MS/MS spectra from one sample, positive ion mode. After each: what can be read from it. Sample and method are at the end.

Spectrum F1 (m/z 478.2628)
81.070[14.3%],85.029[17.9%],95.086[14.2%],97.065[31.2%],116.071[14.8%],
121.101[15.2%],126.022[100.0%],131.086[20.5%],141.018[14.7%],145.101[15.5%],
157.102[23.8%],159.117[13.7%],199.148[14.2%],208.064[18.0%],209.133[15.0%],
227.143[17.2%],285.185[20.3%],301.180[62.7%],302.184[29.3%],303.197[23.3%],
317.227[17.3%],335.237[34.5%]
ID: Ion formula probably C26H40NO5S+. Confidence 0.77. Elutes at 181 s.
Annotated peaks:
81.070 = C6H9+
85.029 = C4H5O2+
95.086 = C7H11+
97.065 = C6H9O+
116.071 = C5H10NO2+
121.101 = C9H13+
126.022 = C2H8NO3S+
131.086 = C10H11+
141.018 = C6H5O4+
145.101 = C11H13+
157.102 = C12H13+
159.117 = C12H15+
199.148 = C15H19+
208.064 = C7H14NO4S+
209.133 = C16H17+
227.143 = C16H19O+
285.185 = C19H25O2+
301.180 = C19H25O3+
303.197 = C19H27O3+
317.227 = C24H29+
335.237 = C24H31O+

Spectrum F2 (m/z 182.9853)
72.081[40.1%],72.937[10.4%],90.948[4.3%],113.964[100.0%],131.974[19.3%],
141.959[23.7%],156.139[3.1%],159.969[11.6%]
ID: Likely iron adduct ion: FeC5H7N2O2+. Confidence 0.82. Elutes at 182 s.

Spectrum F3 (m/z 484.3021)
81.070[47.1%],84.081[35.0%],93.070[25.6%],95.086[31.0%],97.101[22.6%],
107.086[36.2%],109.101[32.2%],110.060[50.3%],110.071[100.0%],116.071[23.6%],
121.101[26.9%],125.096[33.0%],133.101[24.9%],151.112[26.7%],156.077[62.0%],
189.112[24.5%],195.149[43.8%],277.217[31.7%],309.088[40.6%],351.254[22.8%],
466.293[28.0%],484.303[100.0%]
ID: Ion formula probably C24H42N3O7+. Confidence 0.55. Elutes at 182 s.
Annotated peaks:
81.070 = C6H9+
84.081 = C5H10N+
93.070 = C7H9+
95.086 = C7H11+
97.101 = C7H13+
107.086 = C8H11+
109.101 = C8H13+
110.060 = C6H8NO+
110.071 = C5H8N3+
116.071 = C5H10NO2+
121.101 = C9H13+
125.096 = C8H13O+
133.101 = C10H13+
151.112 = C10H15O+
156.077 = C6H10N3O2+
189.112 = C9H17O4+
195.149 = C11H19N2O+
277.217 = C18H29O2+
351.254 = C21H35O4+
466.293 = C24H40N3O6+ (H2O lost)
484.303 = C24H42N3O7+ (precursor)

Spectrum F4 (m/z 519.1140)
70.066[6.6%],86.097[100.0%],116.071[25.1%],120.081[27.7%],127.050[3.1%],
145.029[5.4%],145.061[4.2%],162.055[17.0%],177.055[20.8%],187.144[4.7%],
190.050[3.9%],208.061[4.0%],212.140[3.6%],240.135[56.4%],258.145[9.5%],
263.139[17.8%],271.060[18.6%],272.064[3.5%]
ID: By mass alone: 120.081 C8H10N+, 116.071 C5H10NO2+, 86.097 C5H12N+, 70.066 C4H8N+. Elutes at 182 s.

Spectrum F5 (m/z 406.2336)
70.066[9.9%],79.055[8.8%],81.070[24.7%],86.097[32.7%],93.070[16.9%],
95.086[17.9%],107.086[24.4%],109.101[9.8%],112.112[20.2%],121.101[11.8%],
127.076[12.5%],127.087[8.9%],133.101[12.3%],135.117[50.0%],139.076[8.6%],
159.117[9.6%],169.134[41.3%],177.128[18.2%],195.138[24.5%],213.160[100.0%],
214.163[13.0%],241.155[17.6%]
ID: Ion C21H32N3O5+, likely [M+H]+ of C21H31N3O5; structure open. Confidence 0.74. Elutes at 183 s.
Annotated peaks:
70.066 = C4H8N+
79.055 = C6H7+
81.070 = C6H9+
86.097 = C5H12N+
93.070 = C7H9+
95.086 = C7H11+
107.086 = C8H11+
109.101 = C8H13+
112.112 = C7H14N+
121.101 = C9H13+
127.076 = C7H11O2+
127.087 = C6H11N2O+
133.101 = C10H13+
135.117 = C10H15+
139.076 = C8H11O2+
159.117 = C12H15+
169.134 = C9H17N2O+
177.128 = C12H17O+
195.138 = C12H19O2+
213.160 = C11H21N2O2+
241.155 = C12H21N2O3+

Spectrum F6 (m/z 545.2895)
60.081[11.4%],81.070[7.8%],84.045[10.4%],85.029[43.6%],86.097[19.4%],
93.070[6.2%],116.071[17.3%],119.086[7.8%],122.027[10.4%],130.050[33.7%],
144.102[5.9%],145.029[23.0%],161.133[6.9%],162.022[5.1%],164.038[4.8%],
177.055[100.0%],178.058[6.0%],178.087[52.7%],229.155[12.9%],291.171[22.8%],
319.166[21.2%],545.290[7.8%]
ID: By mass alone: 161.133 C12H17+, 144.102 C7H14NO2+, 130.050 C5H8NO3+, 119.086 C9H11+, 116.071 C5H10NO2+, 93.070 C7H9+, 86.097 C5H12N+, 85.029 C4H5O2+, 84.045 C4H6NO+, 81.070 C6H9+, 60.081 C3H10N+. Candidate ion formulas, none certain: C26H45N2O8S+ (score 0.29, explains 100%). Elutes at 183 s.

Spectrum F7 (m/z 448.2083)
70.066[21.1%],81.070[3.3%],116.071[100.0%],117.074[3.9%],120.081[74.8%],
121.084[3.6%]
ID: Ion C22H30N3O7+, likely [M+H]+ of C22H29N3O7; structure open. Confidence 0.89. Elutes at 184 s.
Annotated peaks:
70.066 = C4H8N+
116.071 = C5H10NO2+
120.081 = C8H10N+

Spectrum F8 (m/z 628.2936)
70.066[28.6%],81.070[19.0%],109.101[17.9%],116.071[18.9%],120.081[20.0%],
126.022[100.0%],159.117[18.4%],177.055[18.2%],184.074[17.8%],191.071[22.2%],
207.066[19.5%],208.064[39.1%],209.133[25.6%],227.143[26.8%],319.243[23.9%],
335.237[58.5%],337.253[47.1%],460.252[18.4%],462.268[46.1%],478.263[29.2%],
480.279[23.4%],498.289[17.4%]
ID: By mass alone: 159.117 C12H15+, 120.081 C8H10N+, 116.071 C5H10NO2+, 109.101 C8H13+, 81.070 C6H9+, 70.066 C4H8N+. Elutes at 184 s.

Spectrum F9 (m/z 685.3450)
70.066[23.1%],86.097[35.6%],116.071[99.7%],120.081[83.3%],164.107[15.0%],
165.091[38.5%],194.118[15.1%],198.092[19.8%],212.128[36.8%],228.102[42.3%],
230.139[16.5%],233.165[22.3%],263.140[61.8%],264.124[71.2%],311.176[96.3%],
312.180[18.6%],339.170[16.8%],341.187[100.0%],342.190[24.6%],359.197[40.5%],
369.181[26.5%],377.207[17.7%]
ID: Ion formula probably C35H49N4O10+. Confidence 0.52. Elutes at 184 s.
Annotated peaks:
70.066 = C4H8N+
86.097 = C5H12N+
116.071 = C5H10NO2+
120.081 = C8H10N+
164.107 = C10H14NO+
165.091 = C10H13O2+
194.118 = C11H16NO2+
198.092 = C13H12NO+
212.128 = C11H18NO3+
228.102 = C14H14NO2+
230.139 = C11H20NO4+
233.165 = C14H21N2O+
263.140 = C14H19N2O3+
264.124 = C14H18NO4+
311.176 = C19H23N2O2+
339.170 = C20H23N2O3+
341.187 = C20H25N2O3+
359.197 = C20H27N2O4+
369.181 = C21H25N2O4+
377.207 = C20H29N2O5+

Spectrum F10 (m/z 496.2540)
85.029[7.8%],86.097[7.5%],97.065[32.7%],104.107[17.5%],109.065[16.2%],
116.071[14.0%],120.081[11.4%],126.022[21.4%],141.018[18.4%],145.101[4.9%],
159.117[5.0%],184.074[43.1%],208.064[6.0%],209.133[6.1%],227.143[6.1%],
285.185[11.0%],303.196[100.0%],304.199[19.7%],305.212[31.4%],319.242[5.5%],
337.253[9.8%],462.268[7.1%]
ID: By mass alone: 159.117 C12H15+, 141.018 C6H5O4+, 120.081 C8H10N+, 116.071 C5H10NO2+, 109.065 C7H9O+, 104.107 C5H14NO+, 97.065 C6H9O+, 86.097 C5H12N+, 85.029 C4H5O2+. Elutes at 185 s.

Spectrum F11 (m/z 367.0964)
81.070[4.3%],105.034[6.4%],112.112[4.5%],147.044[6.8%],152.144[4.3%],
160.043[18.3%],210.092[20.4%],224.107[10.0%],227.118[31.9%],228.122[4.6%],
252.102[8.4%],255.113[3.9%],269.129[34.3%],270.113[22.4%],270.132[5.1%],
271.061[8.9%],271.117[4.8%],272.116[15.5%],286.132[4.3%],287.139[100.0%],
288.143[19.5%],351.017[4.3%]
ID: Ion C16H19N2O6S+, likely [M+H]+ of C16H18N2O6S; structure open. A better scan would help confirm this. Confidence 0.92. Elutes at 186 s.
Chance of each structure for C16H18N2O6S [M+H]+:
CC1(C)SC(C(NC(=O)C(=O)c2ccccc2)C(=O)O)NC1C(=O)O (in silico) (14%)
CC1(C)SC(C(=O)C(NC(=O)c2ccccc2)C(=O)O)NC1C(=O)O (in silico) (5%)
not listed (81%)
Annotated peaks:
81.070 = C6H9+
105.034 = C7H5O+
112.112 = C7H14N+
147.044 = C9H7O2+
160.043 = C6H10NO2S+
210.092 = C14H12NO+
224.107 = C15H14NO+
227.118 = C14H15N2O+
269.129 = C16H17N2O2+ (H2O4S lost)
270.113 = C16H16NO3+ (H3NO3S lost)
271.061 = C15H11O5+ (CH8N2OS lost)
272.116 = C15H16N2O3+•
287.139 = C16H19N2O3+ (SO3 lost)

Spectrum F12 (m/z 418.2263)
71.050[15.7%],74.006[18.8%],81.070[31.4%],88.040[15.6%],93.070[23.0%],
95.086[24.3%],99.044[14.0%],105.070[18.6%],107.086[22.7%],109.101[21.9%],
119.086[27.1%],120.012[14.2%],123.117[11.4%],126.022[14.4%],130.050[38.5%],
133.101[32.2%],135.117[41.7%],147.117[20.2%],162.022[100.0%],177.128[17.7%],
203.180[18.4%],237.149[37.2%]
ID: Ion C20H36NO6S+, likely [M+H]+ of C20H35NO6S; structure open. Confidence 0.89. Elutes at 186 s.
Chance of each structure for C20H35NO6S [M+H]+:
CC(=O)NC(CS(=O)CC=C(C)CCC=C(C)CCC(O)C(C)(C)O)C(=O)O (in silico) (15%)
not listed (85%)
Annotated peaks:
71.050 = C4H7O+
74.006 = C2H4NS+
81.070 = C6H9+
88.040 = C3H6NO2+
93.070 = C7H9+
95.086 = C7H11+
99.044 = C5H7O2+
105.070 = C8H9+
107.086 = C8H11+
109.101 = C8H13+
119.086 = C9H11+
120.012 = C3H6NO2S+
123.117 = C9H15+
126.022 = C2H8NO3S+
130.050 = C5H8NO3+
133.101 = C10H13+
135.117 = C10H15+
147.117 = C11H15+
162.022 = C5H8NO3S+
177.128 = C12H17O+
203.180 = C15H23+
237.149 = C14H21O3+

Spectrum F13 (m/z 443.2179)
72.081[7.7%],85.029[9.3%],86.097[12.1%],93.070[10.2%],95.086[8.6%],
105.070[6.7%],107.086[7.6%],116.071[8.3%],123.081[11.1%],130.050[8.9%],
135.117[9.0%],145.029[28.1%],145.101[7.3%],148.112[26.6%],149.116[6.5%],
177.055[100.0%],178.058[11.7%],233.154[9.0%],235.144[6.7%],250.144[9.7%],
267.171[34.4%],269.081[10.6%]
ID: The ion is C24H31N2O6+. A better scan would help confirm this. Confidence 0.93. Elutes at 187 s.
Annotated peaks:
72.081 = C4H10N+
85.029 = C4H5O2+
86.097 = C5H12N+
93.070 = C7H9+
95.086 = C7H11+
105.070 = C8H9+
107.086 = C8H11+
116.071 = C5H10NO2+
123.081 = C8H11O+
130.050 = C5H8NO3+
135.117 = C10H15+
145.029 = C9H5O2+
145.101 = C11H13+
148.112 = C10H14N+
177.055 = C10H9O3+
233.154 = C15H21O2+
235.144 = C13H19N2O2+
250.144 = C14H20NO3+
267.171 = C14H23N2O3+
269.081 = C16H13O4+

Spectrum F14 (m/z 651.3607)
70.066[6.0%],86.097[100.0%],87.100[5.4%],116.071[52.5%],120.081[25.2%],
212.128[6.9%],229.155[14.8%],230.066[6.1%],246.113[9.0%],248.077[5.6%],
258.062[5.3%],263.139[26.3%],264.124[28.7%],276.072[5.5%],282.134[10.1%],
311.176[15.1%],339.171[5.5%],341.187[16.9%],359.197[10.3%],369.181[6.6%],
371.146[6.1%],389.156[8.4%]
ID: Ion C32H51N4O10+, likely [M+H]+ of C32H50N4O10; structure open. A better scan would help confirm this. Confidence 0.79. Elutes at 187 s.
Annotated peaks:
70.066 = C4H8N+
86.097 = C5H12N+
116.071 = C5H10NO2+
120.081 = C8H10N+
212.128 = C11H18NO3+
229.155 = C11H21N2O3+
230.066 = C9H12NO6+
246.113 = C14H16NO3+
248.077 = C9H14NO7+
258.062 = C10H12NO7+
263.139 = C14H19N2O3+
264.124 = C14H18NO4+
276.072 = C10H14NO8+
282.134 = C14H20NO5+
311.176 = C19H23N2O2+
339.171 = C20H23N2O3+
341.187 = C20H25N2O3+
359.197 = C20H27N2O4+
369.181 = C21H25N2O4+
371.146 = C16H23N2O8+
389.156 = C16H25N2O9+

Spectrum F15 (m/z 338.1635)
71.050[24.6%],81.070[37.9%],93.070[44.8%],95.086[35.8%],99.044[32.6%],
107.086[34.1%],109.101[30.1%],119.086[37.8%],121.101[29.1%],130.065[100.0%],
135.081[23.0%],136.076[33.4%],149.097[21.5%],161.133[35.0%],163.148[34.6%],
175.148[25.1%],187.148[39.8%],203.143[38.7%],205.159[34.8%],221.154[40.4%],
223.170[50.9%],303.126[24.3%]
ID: Ion formula probably C14H28NO6S+. The call may need more than this one scan. Confidence 0.57. Elutes at 188 s.
Chance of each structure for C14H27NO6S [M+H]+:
O=C(O)CCCCCCCCCCC(=O)NCCS(=O)(=O)O (in silico) (10%)
not listed (90%)
Annotated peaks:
71.050 = C4H7O+
81.070 = C6H9+
93.070 = C7H9+
95.086 = C7H11+
99.044 = C5H7O2+
107.086 = C8H11+
109.101 = C8H13+
119.086 = C9H11+
121.101 = C9H13+
130.065 = C9H8N+
135.081 = C9H11O+
136.076 = C8H10NO+
149.097 = C10H13O+
161.133 = C12H17+
163.148 = C12H19+
175.148 = C13H19+
303.126 = C14H23O5S+ (H2O + NH3 lost)

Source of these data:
Organism or sample type: Mus musculus
Instrument: Q Exactive
Preparation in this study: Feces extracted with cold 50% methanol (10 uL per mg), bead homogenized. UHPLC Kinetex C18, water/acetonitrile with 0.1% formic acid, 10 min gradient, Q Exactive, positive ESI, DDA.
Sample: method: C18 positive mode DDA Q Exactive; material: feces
Project: Maternal Infant Mouse Antibiotics
Tags: antibiotics, milk
Repository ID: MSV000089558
